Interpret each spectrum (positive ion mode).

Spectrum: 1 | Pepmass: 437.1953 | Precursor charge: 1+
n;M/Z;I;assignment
1;57.069;1;C4H9+
2;60.078;4;
3;61.028;2;C2H5O2+
4;69.068;2;
5;71.049;1;C4H7O+
6;72.090;1;
7;79.055;1;C6H7+
8;81.067;1;
9;83.082;2;
10;85.027;8;C4H5O2+
11;85.101;4;C6H13+
12;87.044;8;C4H7O2+
13;93.073;2;
14;101.074;2;
15;109.103;3;
16;110.104;3;
17;113.057;1;C4H10NaO2+
18;133.097;1;
19;135.114;4;
20;137.096;1;C9H13O+
21;137.137;1;
22;145.047;2;C4H10NaO4+
23;149.135;2;
24;158.143;1;
25;162.026;1;
26;173.133;1;C13H17+
27;213.080;1;
28;217.196;1;C16H25+
29;219.207;1;
30;227.061;2;
31;261.221;1;
32;281.170;1;
33;303.117;2;
34;314.279;1;
35;387.219;1;
36;437.194;100;C24H30NaO6+ (precursor)
Assignment: Tentative composition C24H30NaO6+. Retention time: 864 s.

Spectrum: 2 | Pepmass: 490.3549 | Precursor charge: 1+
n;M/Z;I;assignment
1;60.081;26;C3H10N+
2;67.052;10;
3;69.071;3;
4;71.081;4;
5;79.056;6;
6;81.070;13;C6H9+
7;85.028;86;C4H5O2+
8;86.032;7;
9;91.055;8;C7H7+
10;93.069;5;C7H9+
11;95.085;11;C7H11+
12;104.108;4;
13;105.068;5;
14;107.086;10;C8H11+
15;109.099;6;
16;111.042;3;
17;113.097;3;
18;116.057;5;
19;119.084;9;
20;121.100;8;C9H13+
21;131.084;3;
22;133.085;6;
23;133.105;4;
24;135.117;6;C10H15+
25;143.065;3;
26;144.104;5;
27;145.050;22;C6H9O4+
28;145.099;3;
29;147.113;4;
30;171.117;5;C13H15+
31;184.074;10;
32;190.165;4;
33;205.124;4;
34;213.110;3;
35;213.166;5;
36;490.354;100;C29H48NO5+ (precursor)
Assignment: Tentatively the lipid CAR 22:5;O (C29H47NO5, [M+H]+). Retention time: 874 s.

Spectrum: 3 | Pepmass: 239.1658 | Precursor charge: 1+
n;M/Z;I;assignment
1;55.053;13;C4H7+
2;69.068;11;
3;71.087;7;
4;83.084;3;
5;85.026;3;
6;91.055;6;
7;95.085;13;C7H11+
8;99.047;4;
9;102.027;7;
10;105.072;7;
11;112.078;3;
12;119.084;4;
13;123.083;17;
14;165.092;3;
15;165.128;3;
16;166.099;2;
17;179.143;100;C12H19O+
18;180.146;18;
19;193.163;9;
20;194.164;3;
21;223.166;2;
22;239.164;19;C14H23O3+ (precursor)
Assignment: Tentative composition C14H23O3+. Retention time: 895 s.
Ranked candidates for C14H22O3 [M+H]+: methyl 2-methyl-4-oxo-6-pentylcyclohex-2-ene-1-carboxylate, CCCCCC1CC(=O)C=C(C)C1C(=O)OC, p=0.08 | methyl 2-(3-butyl-2-oxocyclohex-3-en-1-yl)propanoate, CCCCC1=CCCC(C(C)C(=O)OC)C1=O, p=0.05 | [(4Z,9E)-11-oxododeca-4,9-dien-4-yl] acetate, CCCC(=CCCCC=CC(C)=O)OC(C)=O, p=0.04 | not listed, p=0.83

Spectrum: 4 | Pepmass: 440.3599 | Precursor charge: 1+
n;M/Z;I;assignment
1;57.070;16;C4H9+
2;59.050;11;C3H7O+
3;60.080;5;
4;71.086;33;C5H11+
5;72.087;4;
6;73.064;7;C4H9O+
7;80.055;5;
8;83.085;6;C6H11+
9;85.100;56;C6H13+
10;86.103;6;
11;89.059;100;C4H9O2+
12;90.063;8;
13;91.072;6;
14;99.082;3;
15;99.115;12;
16;123.115;11;
17;133.086;74;C6H13O3+
18;134.085;4;
19;141.159;2;
20;142.163;3;
21;177.111;23;C8H17O4+
22;185.189;4;
23;189.131;3;
24;195.120;2;
25;221.136;5;
26;229.218;4;
27;230.220;3;
28;239.148;2;
29;251.130;2;
30;273.246;5;
31;283.175;13;C12H27O7+
32;397.111;2;
33;423.334;11;C22H47O7+
Assignment: Tentatively CCCCCCCCCCOCCOCCOCCOCCOCCOCCO or a related isomer (C22H46O7, [M+NH4]+). Likely class: Organooxygen compounds. Retention time: 899 s.
Ranked candidates for C22H46O7 [M+NH4]+: CCCCCCCCCCOCCOCCOCCOCCOCCOCCO, p=0.62 | CC(C)CCCCCCCOCCOCCOCCOCCOCCOCCO, p=0.06 | not listed, p=0.32

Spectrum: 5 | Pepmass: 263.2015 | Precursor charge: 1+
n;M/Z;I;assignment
1;55.055;100;C4H7+
2;57.030;21;
3;57.069;19;
4;67.054;49;C5H7+
5;69.068;26;
6;79.055;33;C6H7+
7;81.070;62;C6H9+
8;83.084;22;
9;85.064;20;C5H9O+
10;91.055;60;C7H7+
11;93.069;63;C7H9+
12;95.085;20;C7H11+
13;96.088;23;
14;105.068;70;
15;107.085;33;C8H11+
16;109.100;24;
17;119.086;68;C9H11+
18;121.102;36;
19;129.070;39;C10H9+
20;133.069;17;
21;133.101;78;C10H13+
22;135.078;17;
23;135.116;24;
24;147.075;21;
25;147.119;75;
26;148.124;25;
27;149.089;18;
28;149.130;20;
29;161.093;42;
30;161.133;46;C12H17+
31;163.144;19;
32;175.111;24;C12H15O+
33;176.119;24;C12H16O+•
34;179.104;18;
35;201.161;16;
36;263.201;24;C17H27O2+ (precursor)
Assignment: The ion is C17H27O2+. A better scan would help confirm this. Retention time: 873 s.

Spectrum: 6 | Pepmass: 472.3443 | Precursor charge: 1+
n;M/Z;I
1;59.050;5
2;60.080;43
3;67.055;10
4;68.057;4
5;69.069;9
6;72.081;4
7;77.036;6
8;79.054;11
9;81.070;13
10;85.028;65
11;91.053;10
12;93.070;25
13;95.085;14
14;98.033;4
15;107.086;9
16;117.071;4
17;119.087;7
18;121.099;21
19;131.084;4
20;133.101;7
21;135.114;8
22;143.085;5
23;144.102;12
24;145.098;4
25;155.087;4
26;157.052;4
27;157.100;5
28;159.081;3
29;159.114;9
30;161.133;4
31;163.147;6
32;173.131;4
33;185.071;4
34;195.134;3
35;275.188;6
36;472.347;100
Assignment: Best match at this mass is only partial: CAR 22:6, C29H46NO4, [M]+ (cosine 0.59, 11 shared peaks). Ranked ion formulas (unconfirmed): C29H46NO4+ 0.77. If C29H46NO4+: assigned ions: 173.131 C13H17+, 161.133 C12H17+, 159.081 C11H11O+, 144.102 C7H14NO2+, 143.085 C11H11+, 133.101 C10H13+, 131.084 C10H11+, 117.071 C9H9+, 107.086 C8H11+, 95.085 C7H11+, 93.070 C7H9+, 91.053 C7H7+, 85.028 C4H5O2+, 81.070 C6H9+, 79.054 C6H7+, 72.081 C4H10N+, 67.055 C5H7+, 60.080 C3H10N+, 59.050 C3H7O+. Retention time: 892 s.

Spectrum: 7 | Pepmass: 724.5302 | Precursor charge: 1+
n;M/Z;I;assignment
1;57.032;7;
2;57.072;9;
3;69.070;14;C5H9+
4;71.084;5;
5;81.070;18;C6H9+
6;85.101;7;C6H13+
7;86.097;6;C5H12N+
8;89.060;5;
9;95.085;15;C7H11+
10;97.063;7;
11;97.099;12;
12;107.087;9;
13;109.100;8;
14;119.084;10;
15;121.102;13;C9H13+
16;123.115;6;
17;129.055;22;C6H9O3+
18;131.087;5;
19;133.100;7;
20;146.984;5;C4H4O4P+
21;157.101;14;C12H13+
22;159.118;8;
23;160.116;6;
24;167.104;6;
25;174.131;5;
26;203.178;24;C15H23+
27;266.279;7;
28;269.230;5;
29;279.269;15;C19H35O+
30;337.273;5;C21H37O3+
31;361.275;100;C23H37O3+
32;362.279;43;
33;363.292;9;
34;364.264;32;C25H34NO+
35;583.503;9;
36;666.486;9;C38H69NO6P+
Assignment: Tentatively the lipid PE O-36:5 (C41H74NO7P, [M+H]+). Retention time: 899 s.

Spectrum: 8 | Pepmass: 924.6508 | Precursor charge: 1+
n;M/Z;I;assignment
1;57.069;12;C4H9+
2;71.085;17;C5H11+
3;73.063;5;
4;85.101;16;C6H13+
5;87.044;16;C4H7O2+
6;89.060;100;C4H9O2+
7;90.066;2;
8;99.118;4;
9;117.091;7;C6H13O2+
10;131.069;11;C6H11O3+
11;133.086;64;C6H13O3+
12;134.089;4;
13;141.160;7;
14;161.118;3;
15;175.097;6;C8H15O4+
16;177.113;20;C8H17O4+
17;178.116;6;
18;179.132;2;
19;219.119;4;
20;221.137;9;C10H21O5+
21;223.152;2;
22;265.162;5;
23;273.241;2;
24;309.192;2;
25;353.217;3;
26;767.463;2;
27;924.643;5;C44H94NO18+ (precursor)
Assignment: Tentatively CCCCCCCCCCOCCOCCOCCOCCOCCOCCOCCOCCOCCOCCOCCOCCOCCOCCOCCOCCOCCO or a related isomer (C44H90O18, [M+NH4]+). Retention time: 899 s.
Ranked candidates for C44H90O18 [M+NH4]+: CCCCCCCCCCOCCOCCOCCOCCOCCOCCOCCOCCOCCOCCOCCOCCOCCOCCOCCOCCOCCO, p=0.41 | not listed, p=0.59

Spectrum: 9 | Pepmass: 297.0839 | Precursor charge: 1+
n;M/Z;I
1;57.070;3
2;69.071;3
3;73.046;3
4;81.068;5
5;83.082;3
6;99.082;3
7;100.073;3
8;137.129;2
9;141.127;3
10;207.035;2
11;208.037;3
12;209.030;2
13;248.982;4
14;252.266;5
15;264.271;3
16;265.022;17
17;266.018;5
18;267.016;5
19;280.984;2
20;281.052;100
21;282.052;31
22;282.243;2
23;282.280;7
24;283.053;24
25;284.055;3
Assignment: Likely siloxane background ion. A better scan would help confirm this. Retention time: 878 s.

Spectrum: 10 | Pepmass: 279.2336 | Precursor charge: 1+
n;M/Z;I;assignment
1;55.055;7;C4H7+
2;57.069;7;C4H9+
3;67.054;100;C5H7+
4;68.058;8;
5;69.071;10;C5H9+
6;81.069;85;C6H9+
7;82.072;4;
8;91.050;8;
9;93.071;9;
10;95.086;97;C7H11+
11;96.091;7;
12;97.061;3;
13;107.080;5;
14;109.063;4;
15;109.100;23;
16;110.100;3;
17;111.079;5;
18;117.067;3;
19;121.102;4;
20;123.119;15;
21;124.116;5;
22;131.084;8;
23;133.103;7;
24;135.118;7;
25;137.134;9;
26;149.131;12;
27;150.130;6;
28;151.149;7;
29;159.119;4;
30;173.132;9;
31;175.132;4;
32;177.130;9;
33;191.139;5;
34;195.134;5;
35;209.151;5;
36;279.237;4;
Assignment: The ion is C18H31O2+. Likely class: Fatty Acyls. A better scan would help confirm this. Retention time: 892 s.

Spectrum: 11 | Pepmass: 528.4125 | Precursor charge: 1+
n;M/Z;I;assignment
1;57.071;15;C4H9+
2;58.071;3;
3;71.087;42;
4;72.087;7;
5;73.062;3;
6;83.086;3;
7;85.100;45;C6H13+
8;86.104;7;
9;87.044;6;C4H7O2+
10;89.059;98;C4H9O2+
11;90.064;5;
12;97.102;3;
13;99.117;15;C7H15+
14;102.051;3;
15;105.000;3;
16;117.093;11;
17;131.068;7;
18;133.086;100;C6H13O3+
19;135.081;4;C9H11O+
20;135.105;3;
21;141.163;6;C10H21+
22;177.112;32;C8H17O4+
23;178.116;5;
24;229.212;5;
25;243.142;3;
26;265.168;3;
27;273.245;7;
28;274.249;3;
29;277.210;3;
30;306.241;4;
31;371.227;6;C16H35O9+
32;401.284;5;
33;417.273;3;
34;467.361;3;
35;472.273;4;
36;511.382;4;
Assignment: Tentatively CCCCCCCCCCOCCOCCOCCOCCOCCOCCOCCOCCO or a related isomer (C26H54O9, [M+NH4]+). Likely class: Organooxygen compounds. Retention time: 898 s.
Ranked candidates for C26H54O9 [M+NH4]+: CCCCCCCCCCOCCOCCOCCOCCOCCOCCOCCOCCO, p=0.70 | not listed, p=0.30

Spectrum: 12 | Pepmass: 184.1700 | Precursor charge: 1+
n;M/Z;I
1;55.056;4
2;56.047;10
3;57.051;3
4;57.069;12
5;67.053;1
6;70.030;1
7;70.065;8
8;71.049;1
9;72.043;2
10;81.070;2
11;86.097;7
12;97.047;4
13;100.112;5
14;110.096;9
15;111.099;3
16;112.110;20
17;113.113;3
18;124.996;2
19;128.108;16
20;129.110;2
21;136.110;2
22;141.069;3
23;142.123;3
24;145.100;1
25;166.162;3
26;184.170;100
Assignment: Tentative composition C11H22NO+. This spectrum alone may not be enough to confirm it. Retention time: 850 s.

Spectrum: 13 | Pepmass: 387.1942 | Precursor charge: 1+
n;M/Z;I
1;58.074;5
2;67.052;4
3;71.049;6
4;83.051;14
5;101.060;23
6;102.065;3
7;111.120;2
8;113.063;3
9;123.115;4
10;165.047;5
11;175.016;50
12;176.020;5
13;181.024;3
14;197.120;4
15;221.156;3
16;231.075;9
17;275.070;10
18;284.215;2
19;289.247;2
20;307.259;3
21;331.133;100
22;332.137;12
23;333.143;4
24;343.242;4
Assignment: By mass alone: 101.060 C5H9O2+, 71.049 C4H7O+. Retention time: 861 s.

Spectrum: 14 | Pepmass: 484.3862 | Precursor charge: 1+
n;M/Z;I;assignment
1;57.069;24;C4H9+
2;71.084;34;
3;72.087;3;
4;73.067;8;
5;74.065;2;
6;83.085;5;C6H11+
7;84.090;2;
8;85.101;42;C6H13+
9;86.105;5;
10;89.060;100;C4H9O2+
11;90.062;9;
12;91.074;4;
13;97.102;2;
14;99.114;6;
15;117.091;4;
16;124.077;4;
17;125.128;3;
18;133.086;65;C6H13O3+
19;141.164;9;C10H21+
20;151.094;5;
21;155.111;3;
22;177.111;22;C8H17O4+
23;221.143;3;
24;229.213;2;
25;283.182;4;
26;327.205;5;
27;329.206;2;
28;467.366;3;
29;468.361;3;
Assignment: Tentatively CCCCCCCCCCOCCOCCOCCOCCOCCOCCOCCO or a related isomer (C24H50O8, [M+NH4]+). Likely class: Organooxygen compounds. Retention time: 898 s.
Ranked candidates for C24H50O8 [M+NH4]+: CCCCCCCCCCOCCOCCOCCOCCOCCOCCOCCO, p=0.66 | not listed, p=0.34

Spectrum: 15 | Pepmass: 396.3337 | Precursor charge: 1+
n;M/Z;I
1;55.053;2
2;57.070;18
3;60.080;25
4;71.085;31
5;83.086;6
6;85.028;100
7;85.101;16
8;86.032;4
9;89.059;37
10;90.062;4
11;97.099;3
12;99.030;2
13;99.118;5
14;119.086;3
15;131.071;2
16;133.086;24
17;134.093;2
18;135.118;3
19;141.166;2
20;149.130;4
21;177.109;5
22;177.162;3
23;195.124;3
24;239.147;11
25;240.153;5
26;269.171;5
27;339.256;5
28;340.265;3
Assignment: By mass alone: 99.118 C7H15+, 89.059 C4H9O2+, 85.101 C6H13+, 85.028 C4H5O2+, 83.086 C6H11+, 71.085 C5H11+, 57.070 C4H9+. Commonly read as 89.059 (polyethylene glycol unit), 85.028 (the acylcarnitine marker), though other structures fit. Retention time: 900 s.

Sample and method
Organism: Homo sapiens
Acquired on: 6545 Q-TOF LC/MS
Strain: A549
Material: lung cancer cell lysate
Project: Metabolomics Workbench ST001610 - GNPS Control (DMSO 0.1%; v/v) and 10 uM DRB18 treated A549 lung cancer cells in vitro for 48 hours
